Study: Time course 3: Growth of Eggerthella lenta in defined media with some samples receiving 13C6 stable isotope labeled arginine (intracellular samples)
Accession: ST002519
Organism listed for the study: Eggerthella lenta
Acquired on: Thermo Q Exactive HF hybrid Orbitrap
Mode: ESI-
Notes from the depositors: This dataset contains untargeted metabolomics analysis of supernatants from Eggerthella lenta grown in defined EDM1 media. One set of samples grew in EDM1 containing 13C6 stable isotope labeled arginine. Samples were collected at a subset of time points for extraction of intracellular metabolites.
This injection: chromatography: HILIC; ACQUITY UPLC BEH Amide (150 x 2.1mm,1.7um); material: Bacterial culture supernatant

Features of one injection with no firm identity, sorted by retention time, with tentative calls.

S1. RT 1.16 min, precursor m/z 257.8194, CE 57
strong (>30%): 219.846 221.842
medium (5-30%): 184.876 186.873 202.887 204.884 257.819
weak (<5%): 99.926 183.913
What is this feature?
Likely inorganic or metal-containing ion. Confidence 0.80.

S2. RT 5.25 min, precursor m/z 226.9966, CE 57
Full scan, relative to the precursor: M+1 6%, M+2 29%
strong (>30%): 111.009 [C5H3O3-] 112.988 [C4HO4-] 129.019 [C5H5O4-] 173.010 [C6H5O6-]
medium (5-30%): 61.988 71.014 [C3H3O2-] 83.014 [C4H3O2-] 84.083 85.029 [C4H5O2-] 87.009 [C3H3O3-] 94.996 99.009 [C4H3O3-] 99.926 121.116 142.999 [C5H3O5-] 164.856 191.019 [C6H7O7-] 226.997 [precursor]
What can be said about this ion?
Ion formula probably C6H8ClO7-. Confidence 0.81.

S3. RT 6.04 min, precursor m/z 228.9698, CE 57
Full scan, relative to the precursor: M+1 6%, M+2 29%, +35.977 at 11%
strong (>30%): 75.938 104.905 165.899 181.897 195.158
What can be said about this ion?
Likely inorganic or metal-containing ion. Confidence 0.65.

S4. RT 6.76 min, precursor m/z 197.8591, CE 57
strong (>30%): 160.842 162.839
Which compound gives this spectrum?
Likely inorganic or metal-containing ion. Confidence 0.80. The spectrum may be mixed.

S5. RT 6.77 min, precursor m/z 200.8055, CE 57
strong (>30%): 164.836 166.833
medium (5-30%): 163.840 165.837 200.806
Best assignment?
Likely inorganic or metal-containing ion. Confidence 0.80.

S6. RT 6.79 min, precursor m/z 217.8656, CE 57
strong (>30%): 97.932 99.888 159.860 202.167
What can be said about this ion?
Likely inorganic or metal-containing ion. Confidence 0.65.

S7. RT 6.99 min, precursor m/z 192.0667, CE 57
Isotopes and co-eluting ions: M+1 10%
strong (>30%): 147.045 [C9H7O2-] 192.066 [precursor]
medium (5-30%): 74.025 [C2H4NO2-] 90.934 108.134
What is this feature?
Ion C10H10NO3-, likely [M-H]- of C10H11NO3; structure open. Confidence 0.81.
Candidates for C10H11NO3 [M-H]-, with the chance of each: N-Formyl-phenylalanine, O=CNC(Cc1ccccc1)C(=O)O (0.41); not listed (0.59)

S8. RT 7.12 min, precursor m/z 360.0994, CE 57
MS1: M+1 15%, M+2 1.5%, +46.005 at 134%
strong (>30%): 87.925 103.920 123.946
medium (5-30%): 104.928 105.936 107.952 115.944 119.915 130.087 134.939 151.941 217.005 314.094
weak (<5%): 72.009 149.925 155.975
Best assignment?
Mass differences fit CH2O2 to 314.094. No confident formula. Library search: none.

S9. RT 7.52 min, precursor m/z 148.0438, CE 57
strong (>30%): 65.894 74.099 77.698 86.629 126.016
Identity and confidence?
Ion formula probably C5H10NO2S-. Much of the strong signal is not assigned to this ion.

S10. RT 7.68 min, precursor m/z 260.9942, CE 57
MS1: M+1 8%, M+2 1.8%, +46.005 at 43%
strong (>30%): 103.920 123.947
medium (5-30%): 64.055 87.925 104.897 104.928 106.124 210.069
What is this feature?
Likely inorganic or metal-containing ion. Confidence 0.65.

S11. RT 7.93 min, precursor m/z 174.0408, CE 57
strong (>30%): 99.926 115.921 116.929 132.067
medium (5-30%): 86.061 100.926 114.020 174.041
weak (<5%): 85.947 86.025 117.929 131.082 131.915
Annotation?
Composition C6H8NO5-; not identified further. This ion alone may not settle the call. Much of the strong signal is not assigned to this ion. The spectrum may be mixed.

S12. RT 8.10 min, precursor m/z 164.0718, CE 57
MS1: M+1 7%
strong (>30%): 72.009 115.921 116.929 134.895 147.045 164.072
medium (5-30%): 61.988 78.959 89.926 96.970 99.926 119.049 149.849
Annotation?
Composition C9H10NO2-; not identified further. Much of the strong signal is not assigned to this ion.

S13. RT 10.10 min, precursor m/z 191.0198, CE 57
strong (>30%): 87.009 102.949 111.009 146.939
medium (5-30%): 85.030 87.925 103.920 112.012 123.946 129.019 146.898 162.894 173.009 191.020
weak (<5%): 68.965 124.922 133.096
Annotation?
Ion formula probably C6H7O7-. The call may need more than this one scan. The spectrum may be mixed.

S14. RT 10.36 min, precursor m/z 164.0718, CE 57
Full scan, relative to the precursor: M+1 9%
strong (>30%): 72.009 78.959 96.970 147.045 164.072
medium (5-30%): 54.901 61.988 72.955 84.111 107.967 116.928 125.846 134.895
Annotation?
[M-H]- of C9H11NO2; probably Phenylalanine, NC(Cc1ccccc1)C(=O)O or a near isomer. Much of the strong signal is not assigned to this ion.
